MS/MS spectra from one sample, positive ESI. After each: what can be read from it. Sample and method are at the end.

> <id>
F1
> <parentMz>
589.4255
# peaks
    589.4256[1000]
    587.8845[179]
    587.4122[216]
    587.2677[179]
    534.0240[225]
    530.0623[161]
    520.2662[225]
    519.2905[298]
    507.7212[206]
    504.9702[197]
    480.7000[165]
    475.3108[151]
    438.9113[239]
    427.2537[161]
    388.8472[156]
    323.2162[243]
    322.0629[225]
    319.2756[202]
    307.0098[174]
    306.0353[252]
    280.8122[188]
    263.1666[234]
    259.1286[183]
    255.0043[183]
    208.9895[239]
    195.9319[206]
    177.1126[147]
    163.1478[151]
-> The ion is C30H62NaO9+. This ion alone may not settle the call. Some main peaks are unassigned, so the spectrum may be mixed. Retention 7.5 min.

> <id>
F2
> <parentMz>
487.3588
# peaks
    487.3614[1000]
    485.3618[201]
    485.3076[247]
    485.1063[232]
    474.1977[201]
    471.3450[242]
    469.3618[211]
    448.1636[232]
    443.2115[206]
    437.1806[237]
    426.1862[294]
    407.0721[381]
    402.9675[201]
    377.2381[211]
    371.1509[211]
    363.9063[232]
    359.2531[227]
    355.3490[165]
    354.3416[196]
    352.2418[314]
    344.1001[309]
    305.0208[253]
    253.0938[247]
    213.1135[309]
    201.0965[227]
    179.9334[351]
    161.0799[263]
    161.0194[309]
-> Best ion formula, uncertain: C25H52NaO7+. This ion alone may not settle the call. Some main peaks are unassigned, so the spectrum may be mixed. Retention 7.2 min.

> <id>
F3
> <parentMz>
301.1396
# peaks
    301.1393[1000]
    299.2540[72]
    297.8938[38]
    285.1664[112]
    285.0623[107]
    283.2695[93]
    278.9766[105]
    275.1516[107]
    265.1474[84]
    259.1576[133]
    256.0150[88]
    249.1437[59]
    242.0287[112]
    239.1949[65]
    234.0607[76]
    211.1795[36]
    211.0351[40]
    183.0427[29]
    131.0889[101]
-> The ion is C16H22NaO4+. This ion alone may not settle the call. Retention 6.5 min.

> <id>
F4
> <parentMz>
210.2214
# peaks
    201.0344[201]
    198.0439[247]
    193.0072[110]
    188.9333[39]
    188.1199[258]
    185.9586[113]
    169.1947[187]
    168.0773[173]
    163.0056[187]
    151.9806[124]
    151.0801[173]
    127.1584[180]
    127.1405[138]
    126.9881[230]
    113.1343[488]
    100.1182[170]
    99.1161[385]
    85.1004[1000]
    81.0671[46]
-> Best ion formula, uncertain: C14H28N+. Some main peaks are unassigned, so the spectrum may be mixed. Retention 6.7 min.

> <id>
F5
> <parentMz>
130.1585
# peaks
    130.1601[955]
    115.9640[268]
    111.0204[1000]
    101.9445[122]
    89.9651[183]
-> Best ion formula, uncertain: C8H20N+. Some main peaks are unassigned, so the spectrum may be mixed. Retention 7.7 min.

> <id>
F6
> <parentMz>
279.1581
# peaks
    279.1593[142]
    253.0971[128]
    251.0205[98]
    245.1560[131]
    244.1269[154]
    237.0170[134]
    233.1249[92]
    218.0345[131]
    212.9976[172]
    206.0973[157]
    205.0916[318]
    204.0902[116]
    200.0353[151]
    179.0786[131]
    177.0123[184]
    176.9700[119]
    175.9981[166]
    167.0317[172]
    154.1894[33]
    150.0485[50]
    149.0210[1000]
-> Ion C16H23O4+, likely [M+H]+ of C16H22O4; structure open. Some main peaks are unassigned, so the spectrum may be mixed. Retention 6.5 min.

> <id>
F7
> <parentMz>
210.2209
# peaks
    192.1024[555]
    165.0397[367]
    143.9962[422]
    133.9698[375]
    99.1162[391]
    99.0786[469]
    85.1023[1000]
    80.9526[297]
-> Best ion formula, uncertain: C14H28N+. Retention 6.7 min.

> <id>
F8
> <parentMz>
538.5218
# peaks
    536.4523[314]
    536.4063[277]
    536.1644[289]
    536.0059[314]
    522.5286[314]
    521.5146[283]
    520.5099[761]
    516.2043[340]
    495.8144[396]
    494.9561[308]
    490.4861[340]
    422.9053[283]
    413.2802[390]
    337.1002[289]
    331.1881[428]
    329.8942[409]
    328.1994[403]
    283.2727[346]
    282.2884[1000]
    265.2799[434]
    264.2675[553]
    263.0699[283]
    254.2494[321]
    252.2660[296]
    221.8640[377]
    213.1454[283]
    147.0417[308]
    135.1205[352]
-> Best ion formula, uncertain: C34H68NO3+. This scan alone may not settle the call. Some main peaks are unassigned, so the spectrum may be mixed. Retention 7.7 min.

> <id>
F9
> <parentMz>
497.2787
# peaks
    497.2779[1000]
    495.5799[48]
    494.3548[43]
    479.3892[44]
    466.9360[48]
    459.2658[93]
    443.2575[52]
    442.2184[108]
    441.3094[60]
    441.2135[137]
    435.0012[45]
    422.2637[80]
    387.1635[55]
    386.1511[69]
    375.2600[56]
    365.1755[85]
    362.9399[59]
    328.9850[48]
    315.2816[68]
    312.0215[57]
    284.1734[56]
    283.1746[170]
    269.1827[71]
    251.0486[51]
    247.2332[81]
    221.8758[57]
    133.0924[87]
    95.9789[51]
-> Best ion formula, uncertain: C28H43NaO4P+. This ion alone may not settle the call. Retention 7.4 min.

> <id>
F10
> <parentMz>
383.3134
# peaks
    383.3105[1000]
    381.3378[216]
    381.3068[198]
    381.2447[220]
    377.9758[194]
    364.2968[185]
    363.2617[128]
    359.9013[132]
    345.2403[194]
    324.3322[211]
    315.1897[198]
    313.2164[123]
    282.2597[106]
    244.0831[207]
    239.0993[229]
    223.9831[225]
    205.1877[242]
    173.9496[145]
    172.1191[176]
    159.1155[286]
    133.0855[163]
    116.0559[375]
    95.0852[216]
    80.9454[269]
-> Best ion formula, uncertain: C21H44NaO4+. This ion alone may not settle the call. Some main peaks are unassigned, so the spectrum may be mixed. Retention 7.9 min.

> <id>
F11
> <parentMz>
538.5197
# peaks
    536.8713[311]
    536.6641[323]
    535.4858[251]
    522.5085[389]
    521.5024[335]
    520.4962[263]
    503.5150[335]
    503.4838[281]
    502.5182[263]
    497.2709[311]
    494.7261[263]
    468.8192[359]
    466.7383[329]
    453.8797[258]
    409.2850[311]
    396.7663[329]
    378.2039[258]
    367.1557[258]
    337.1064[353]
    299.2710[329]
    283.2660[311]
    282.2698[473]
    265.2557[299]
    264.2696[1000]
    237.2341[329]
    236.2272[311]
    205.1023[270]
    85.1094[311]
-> Best ion formula, uncertain: C34H68NO3+. This scan alone may not settle the call. Some main peaks are unassigned, so the spectrum may be mixed. Retention 7.7 min.

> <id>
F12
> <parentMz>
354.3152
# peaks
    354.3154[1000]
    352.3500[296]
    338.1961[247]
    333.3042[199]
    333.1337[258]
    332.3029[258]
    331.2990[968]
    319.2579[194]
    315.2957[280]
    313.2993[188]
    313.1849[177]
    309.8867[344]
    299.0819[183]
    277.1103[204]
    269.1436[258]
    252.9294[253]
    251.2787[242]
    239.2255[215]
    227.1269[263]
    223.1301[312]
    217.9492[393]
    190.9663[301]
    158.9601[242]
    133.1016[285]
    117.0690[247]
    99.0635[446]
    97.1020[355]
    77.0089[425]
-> Low-mass fragments fit 133.1016 C10H13+, 117.0690 C9H9+, 97.1020 C7H13+. Retention 6.9 min.

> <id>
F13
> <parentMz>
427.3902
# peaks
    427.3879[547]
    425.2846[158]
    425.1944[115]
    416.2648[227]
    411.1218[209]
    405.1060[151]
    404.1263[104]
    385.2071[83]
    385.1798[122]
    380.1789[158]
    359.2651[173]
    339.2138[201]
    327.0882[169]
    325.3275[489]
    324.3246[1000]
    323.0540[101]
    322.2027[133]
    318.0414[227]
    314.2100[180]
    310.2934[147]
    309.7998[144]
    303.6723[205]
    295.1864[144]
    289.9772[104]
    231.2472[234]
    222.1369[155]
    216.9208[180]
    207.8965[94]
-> The ion is C25H51N2O3+. This scan alone may not settle the call. Some main peaks are unassigned, so the spectrum may be mixed. Retention 6.6 min.

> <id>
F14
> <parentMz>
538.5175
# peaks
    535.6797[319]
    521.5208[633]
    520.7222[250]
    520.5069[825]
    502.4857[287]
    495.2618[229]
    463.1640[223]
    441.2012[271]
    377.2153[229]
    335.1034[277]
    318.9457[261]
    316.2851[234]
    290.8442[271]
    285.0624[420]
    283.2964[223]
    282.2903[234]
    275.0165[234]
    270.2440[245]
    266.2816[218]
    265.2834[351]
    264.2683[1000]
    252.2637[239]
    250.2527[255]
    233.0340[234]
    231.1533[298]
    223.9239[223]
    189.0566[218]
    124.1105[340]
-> The ion is C34H68NO3+. Some main peaks are unassigned, so the spectrum may be mixed. Retention 7.6 min.

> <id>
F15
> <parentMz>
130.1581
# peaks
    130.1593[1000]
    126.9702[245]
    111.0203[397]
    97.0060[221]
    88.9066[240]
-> Best ion formula, uncertain: C8H20N+. This scan alone may not settle the call. Retention 7.4 min.

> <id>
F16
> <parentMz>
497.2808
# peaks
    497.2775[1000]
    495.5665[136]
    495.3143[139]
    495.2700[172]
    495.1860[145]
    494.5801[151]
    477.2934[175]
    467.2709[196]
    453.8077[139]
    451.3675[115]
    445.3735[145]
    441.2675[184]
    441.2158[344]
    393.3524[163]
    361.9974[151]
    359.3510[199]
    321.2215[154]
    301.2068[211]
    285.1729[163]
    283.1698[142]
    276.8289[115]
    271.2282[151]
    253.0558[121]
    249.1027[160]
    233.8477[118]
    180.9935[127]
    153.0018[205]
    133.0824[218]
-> Best ion formula, uncertain: C28H43NaO4P+. This ion alone may not settle the call. Some main peaks are unassigned, so the spectrum may be mixed. Retention 7.4 min.

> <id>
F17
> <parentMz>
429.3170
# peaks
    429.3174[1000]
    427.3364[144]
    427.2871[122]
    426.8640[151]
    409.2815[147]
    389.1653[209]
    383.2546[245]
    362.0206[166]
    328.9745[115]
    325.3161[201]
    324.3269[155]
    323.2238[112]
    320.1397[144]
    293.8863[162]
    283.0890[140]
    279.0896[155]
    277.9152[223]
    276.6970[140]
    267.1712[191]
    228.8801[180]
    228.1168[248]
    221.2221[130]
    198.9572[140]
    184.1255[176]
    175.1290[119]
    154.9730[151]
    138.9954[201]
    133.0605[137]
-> The ion is C22H46NaO6+. This ion alone may not settle the call. Some main peaks are unassigned, so the spectrum may be mixed. Retention 6.8 min.

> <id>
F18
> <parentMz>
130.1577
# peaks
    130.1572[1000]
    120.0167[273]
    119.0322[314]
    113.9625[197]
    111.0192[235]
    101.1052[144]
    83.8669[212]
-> Best ion formula, uncertain: C8H20N+. This scan alone may not settle the call. Retention 7.7 min.

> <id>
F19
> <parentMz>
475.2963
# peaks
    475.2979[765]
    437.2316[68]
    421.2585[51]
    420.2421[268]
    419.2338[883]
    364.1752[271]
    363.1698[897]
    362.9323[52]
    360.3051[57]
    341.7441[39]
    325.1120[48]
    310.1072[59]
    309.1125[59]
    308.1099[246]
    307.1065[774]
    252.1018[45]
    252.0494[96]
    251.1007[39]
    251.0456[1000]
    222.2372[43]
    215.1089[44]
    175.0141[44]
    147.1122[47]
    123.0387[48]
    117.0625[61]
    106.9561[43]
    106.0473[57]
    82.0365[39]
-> Ion C28H44O4P+, likely [M+H]+ of C28H43O4P; structure open. Likely class: Organic phosphoric acids and derivatives. Estimated probability 0.86. Retention 7.4 min.
Possible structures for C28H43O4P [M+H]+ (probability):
  bis(2,4-ditert-butylphenyl) hydrogen phosphate, CC(C)(C)c1ccc(OP(=O)(O)Oc2ccc(C(C)(C)C)cc2C(C)(C)C)c(C(C)(C)C)c1 (30%)
  bis(2,6-ditert-butylphenyl) hydrogen phosphate, CC(C)(C)c1cccc(C(C)(C)C)c1OP(=O)(O)Oc1c(C(C)(C)C)cccc1C(C)(C)C (7%)
  CC(C)(C)CC(C)(C)c1ccc(OP(=O)(O)Oc2ccc(C(C)(C)CC(C)(C)C)cc2)cc1 (4%)
  bis(3,5-ditert-butylphenyl) hydrogen phosphate, CC(C)(C)c1cc(OP(=O)(O)Oc2cc(C(C)(C)C)cc(C(C)(C)C)c2)cc(C(C)(C)C)c1 (3%)
  other (56%)
Assigned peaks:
  175.0141 C6H8O4P+
  251.0456 C12H12O4P+
  307.1065 C16H20O4P+ (C12H24 lost)
  363.1698 C20H28O4P+ (C8H16 lost)
  419.2338 C24H36O4P+ (C4H8 lost)
  420.2421 C24H37O4P+•
  475.2979 C28H44O4P+ precursor

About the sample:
Organism or sample type: Homo sapiens
Acquired on: maXis
Preparation in this study: Moist swabs (50% ethanol) extracted in ethanol-water 1:1; reverse phase C18 LC, positive electrospray on a maXis Impact HD QTOF; amitriptyline as internal standard.
Sample metadata: method: C18 reverse phase, ESI positive, maXis Impact HD; material: skin swab, pinky finger; extract: ethanol-water (1:1)
Title: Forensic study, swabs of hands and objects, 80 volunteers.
